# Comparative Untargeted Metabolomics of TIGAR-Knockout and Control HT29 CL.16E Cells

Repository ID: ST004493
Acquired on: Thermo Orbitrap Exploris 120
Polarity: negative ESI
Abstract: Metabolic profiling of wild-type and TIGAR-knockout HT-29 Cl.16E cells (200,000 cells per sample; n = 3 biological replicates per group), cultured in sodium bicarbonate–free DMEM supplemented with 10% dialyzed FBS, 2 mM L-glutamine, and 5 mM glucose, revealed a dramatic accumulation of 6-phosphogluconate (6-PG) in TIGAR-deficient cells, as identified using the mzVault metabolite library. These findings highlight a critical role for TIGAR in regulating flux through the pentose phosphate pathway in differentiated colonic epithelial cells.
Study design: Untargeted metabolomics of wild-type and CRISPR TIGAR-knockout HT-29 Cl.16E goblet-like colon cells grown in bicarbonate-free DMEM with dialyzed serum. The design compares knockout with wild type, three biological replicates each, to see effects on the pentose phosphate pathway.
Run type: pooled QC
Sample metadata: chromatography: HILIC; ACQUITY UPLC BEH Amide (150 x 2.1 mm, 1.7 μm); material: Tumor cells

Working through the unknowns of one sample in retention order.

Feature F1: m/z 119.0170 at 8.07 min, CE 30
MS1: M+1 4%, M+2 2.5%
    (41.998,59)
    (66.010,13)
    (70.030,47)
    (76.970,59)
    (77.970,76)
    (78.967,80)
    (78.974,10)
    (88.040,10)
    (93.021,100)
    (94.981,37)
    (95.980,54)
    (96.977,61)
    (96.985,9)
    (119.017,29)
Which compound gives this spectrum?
Neutral losses: C3H6 to 76.970. Formula: undetermined. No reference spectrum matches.

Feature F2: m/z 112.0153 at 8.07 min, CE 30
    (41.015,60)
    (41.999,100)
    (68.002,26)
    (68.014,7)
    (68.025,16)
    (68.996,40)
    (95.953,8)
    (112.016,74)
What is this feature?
Ion C3H2N3O2-, likely [M-H]- of C3H3N3O2; structure open. The spectrum may be mixed.
Candidates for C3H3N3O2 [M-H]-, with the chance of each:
2-amino-1H-imidazole-4,5-dione, NC1=NC(=O)C(=O)N1: 0.19
1H-1,3,5-triazine-2,4-dione, O=c1nc[nH]c(=O)[nH]1: 0.10
2H-1,2,4-triazine-3,5-dione, O=c1cn[nH]c(=O)[nH]1: 0.06
other: 0.65
Annotated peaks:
112.016 C3H2N3O2- precursor
68.002 C2N2O-•
41.999 CNO-

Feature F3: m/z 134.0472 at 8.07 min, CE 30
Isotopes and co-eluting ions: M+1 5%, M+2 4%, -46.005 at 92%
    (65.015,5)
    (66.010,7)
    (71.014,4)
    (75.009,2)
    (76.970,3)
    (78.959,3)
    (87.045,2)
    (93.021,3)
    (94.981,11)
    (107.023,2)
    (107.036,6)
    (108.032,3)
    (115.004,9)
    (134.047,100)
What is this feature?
Ion formula C5H4N5-; adduct and structure open.

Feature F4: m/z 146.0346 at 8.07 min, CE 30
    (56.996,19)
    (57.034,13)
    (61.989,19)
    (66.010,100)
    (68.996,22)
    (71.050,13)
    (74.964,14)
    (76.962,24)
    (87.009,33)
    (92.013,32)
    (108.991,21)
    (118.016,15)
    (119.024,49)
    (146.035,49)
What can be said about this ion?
Neutral losses: HCN to 119.024. Low-mass fragments fit 87.009 C3H3O3-. Formula: undetermined. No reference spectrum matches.

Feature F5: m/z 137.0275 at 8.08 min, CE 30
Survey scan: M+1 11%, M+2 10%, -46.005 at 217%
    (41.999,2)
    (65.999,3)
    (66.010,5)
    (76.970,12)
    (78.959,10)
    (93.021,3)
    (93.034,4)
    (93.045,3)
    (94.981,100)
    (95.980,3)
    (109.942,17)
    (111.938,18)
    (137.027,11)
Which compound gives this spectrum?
Reads as inorganic or metal-containing ion.

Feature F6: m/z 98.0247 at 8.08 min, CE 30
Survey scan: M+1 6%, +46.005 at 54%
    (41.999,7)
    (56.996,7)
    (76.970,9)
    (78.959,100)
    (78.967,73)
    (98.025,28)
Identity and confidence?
Ion formula probably C4H4NO2-.

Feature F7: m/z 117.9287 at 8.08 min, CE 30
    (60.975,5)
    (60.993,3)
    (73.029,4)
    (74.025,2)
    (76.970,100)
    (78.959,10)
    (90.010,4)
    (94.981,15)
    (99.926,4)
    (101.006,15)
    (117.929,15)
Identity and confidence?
Reads as inorganic or metal-containing ion. The spectrum may be mixed.

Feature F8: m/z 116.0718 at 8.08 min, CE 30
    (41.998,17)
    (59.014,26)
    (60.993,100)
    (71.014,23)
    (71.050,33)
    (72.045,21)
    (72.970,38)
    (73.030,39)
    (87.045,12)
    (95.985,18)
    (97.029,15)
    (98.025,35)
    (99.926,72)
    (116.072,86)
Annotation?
Ion formula probably C5H10NO2-. The spectrum may be mixed.

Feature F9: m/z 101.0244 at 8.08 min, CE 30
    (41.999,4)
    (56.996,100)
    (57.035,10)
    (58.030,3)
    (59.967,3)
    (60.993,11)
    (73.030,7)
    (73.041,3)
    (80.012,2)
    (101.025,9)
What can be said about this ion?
Ion formula C4H5O3-; adduct and structure open. Some main peaks are unassigned, so the spectrum may be mixed. The spectrum may be mixed.

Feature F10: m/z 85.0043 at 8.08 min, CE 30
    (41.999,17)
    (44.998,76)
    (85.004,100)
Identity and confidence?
Ion formula probably C2HN2O2-. The spectrum may be mixed.
Annotated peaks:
85.004 C2HN2O2- precursor
44.998 CHO2-
41.999 CNO-

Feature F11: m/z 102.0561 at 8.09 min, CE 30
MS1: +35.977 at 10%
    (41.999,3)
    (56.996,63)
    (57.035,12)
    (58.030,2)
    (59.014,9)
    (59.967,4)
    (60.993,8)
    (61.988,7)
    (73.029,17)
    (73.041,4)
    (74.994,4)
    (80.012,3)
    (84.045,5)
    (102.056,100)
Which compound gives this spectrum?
Ion formula C4H8NO2-; adduct and structure open.

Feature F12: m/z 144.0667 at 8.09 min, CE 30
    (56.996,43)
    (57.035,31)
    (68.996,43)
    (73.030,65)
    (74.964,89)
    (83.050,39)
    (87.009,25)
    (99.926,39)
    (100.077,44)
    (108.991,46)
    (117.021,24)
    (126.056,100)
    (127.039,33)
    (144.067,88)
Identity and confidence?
Ion C6H10NO3-, likely [M-H]- of C6H11NO3; structure open. The spectrum may be mixed.
Candidates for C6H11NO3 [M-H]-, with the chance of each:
Allysine, NC(CCCC=O)C(=O)O: 0.15
3-amino-2-methyl-4-oxopentanoic acid, CC(=O)C(N)C(C)C(=O)O: 0.08
5-oxo-norleucine, CC(=O)CCC(N)C(=O)O: 0.06
5-amino-4-oxohexanoic acid, CC(N)C(=O)CCC(=O)O: 0.03
other: 0.68
Annotated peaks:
144.067 C6H10NO3- precursor
127.039 C6H7O3-
126.056 C6H8NO2-
100.077 C5H10NO-
87.009 C3H3O3-
83.050 C5H7O-
73.030 C3H5O2-
57.035 C3H5O-

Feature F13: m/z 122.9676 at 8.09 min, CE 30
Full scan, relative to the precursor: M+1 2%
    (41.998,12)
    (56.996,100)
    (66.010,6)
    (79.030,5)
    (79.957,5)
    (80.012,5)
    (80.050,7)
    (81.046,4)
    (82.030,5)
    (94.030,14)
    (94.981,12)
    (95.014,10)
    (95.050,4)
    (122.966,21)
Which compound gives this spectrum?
Formula: undetermined. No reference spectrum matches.

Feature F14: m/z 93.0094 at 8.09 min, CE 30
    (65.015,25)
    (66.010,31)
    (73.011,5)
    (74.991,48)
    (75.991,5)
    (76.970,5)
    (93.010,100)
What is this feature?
Ion C4HN2O-, likely [M-H]- of C4H2N2O; structure open. The spectrum may be mixed.

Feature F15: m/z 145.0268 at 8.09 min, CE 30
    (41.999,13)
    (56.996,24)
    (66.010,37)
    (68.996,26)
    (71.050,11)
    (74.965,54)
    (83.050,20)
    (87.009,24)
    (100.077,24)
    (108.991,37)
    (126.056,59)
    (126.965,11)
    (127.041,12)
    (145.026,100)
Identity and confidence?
Low-mass fragments fit 87.009 C3H3O3-. Formula: undetermined. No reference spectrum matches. The spectrum may be mixed.

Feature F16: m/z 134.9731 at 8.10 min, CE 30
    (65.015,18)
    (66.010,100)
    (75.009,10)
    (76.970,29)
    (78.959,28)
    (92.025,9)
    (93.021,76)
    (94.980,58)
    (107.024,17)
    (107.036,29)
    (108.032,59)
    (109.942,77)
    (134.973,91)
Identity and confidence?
Formula: undetermined. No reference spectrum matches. The spectrum may be mixed.

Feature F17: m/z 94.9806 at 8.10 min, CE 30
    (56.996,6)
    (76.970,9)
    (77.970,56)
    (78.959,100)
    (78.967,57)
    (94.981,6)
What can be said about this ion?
Reads as inorganic or metal-containing ion.

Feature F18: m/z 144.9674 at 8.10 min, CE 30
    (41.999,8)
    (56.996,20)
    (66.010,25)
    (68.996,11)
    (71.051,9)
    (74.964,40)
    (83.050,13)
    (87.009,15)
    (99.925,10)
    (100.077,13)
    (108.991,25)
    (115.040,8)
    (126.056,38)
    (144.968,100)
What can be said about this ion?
Ion C3HClF3O-, likely [M-H]- of C3H2ClF3O; structure open. The spectrum may be mixed.

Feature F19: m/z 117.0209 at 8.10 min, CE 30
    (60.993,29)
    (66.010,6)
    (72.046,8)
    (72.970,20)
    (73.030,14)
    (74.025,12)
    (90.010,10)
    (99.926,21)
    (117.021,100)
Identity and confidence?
Neutral losses: HCN to 90.010. Low-mass fragments fit 73.030 C3H5O2-. Formula: undetermined. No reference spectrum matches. The spectrum may be mixed.

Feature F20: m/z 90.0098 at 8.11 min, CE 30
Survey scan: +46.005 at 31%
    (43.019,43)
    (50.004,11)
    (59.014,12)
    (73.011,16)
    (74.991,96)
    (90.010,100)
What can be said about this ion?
Formula: undetermined. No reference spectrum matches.

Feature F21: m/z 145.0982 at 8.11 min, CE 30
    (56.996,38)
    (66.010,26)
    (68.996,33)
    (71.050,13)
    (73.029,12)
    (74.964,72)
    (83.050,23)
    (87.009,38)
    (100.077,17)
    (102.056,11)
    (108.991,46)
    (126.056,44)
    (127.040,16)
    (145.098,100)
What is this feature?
Ion formula probably C6H13N2O2-. The spectrum may be mixed.

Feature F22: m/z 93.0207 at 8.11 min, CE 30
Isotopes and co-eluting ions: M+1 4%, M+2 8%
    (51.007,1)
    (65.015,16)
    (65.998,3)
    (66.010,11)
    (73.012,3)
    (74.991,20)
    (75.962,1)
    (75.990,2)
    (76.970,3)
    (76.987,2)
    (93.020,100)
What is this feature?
Ion C3HN4-, likely [M-H]- of C3H2N4; structure open.

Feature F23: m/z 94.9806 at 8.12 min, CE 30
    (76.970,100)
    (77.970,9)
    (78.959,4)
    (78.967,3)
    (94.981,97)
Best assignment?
Reads as inorganic or metal-containing ion.

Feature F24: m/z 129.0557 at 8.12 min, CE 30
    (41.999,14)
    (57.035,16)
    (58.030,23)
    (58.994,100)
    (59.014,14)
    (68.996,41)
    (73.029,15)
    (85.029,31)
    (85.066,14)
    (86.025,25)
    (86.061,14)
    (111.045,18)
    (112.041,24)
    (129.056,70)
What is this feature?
Ion formula C6H9O3-; adduct and structure open. The spectrum may be mixed.

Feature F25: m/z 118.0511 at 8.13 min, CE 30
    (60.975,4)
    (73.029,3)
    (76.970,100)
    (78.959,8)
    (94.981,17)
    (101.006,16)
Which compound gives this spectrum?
Ion formula probably C4H8NO3-. Some main peaks are unassigned, so the spectrum may be mixed. The spectrum may be mixed.

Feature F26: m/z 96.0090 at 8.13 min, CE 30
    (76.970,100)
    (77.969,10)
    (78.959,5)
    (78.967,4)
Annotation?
Ion formula probably C4H2NO2-. Some main peaks are unassigned, so the spectrum may be mixed. The spectrum may be mixed.

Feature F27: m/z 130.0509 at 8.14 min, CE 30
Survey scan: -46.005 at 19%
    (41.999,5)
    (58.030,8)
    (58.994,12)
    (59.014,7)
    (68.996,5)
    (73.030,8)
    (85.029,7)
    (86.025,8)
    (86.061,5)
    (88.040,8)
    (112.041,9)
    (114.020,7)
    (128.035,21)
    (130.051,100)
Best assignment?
Ion formula C5H8NO3-; adduct and structure open.
Annotated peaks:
130.051 C5H8NO3- precursor
114.020 C4H4NO3-
112.041 C5H6NO2-
88.040 C3H6NO2-
86.061 C4H8NO-
86.025 C3H4NO2-
85.029 C4H5O2-
73.030 C3H5O2-
59.014 C2H3O2-
58.030 C2H4NO-
41.999 CNO-

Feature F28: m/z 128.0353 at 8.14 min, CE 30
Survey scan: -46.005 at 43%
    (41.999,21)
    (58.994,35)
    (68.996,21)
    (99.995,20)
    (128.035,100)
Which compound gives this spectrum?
Ion formula probably C5H6NO3-.

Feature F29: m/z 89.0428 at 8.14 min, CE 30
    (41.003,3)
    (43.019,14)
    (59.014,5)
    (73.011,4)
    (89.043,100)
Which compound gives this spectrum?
Ion formula probably C4H9S-. The spectrum may be mixed.
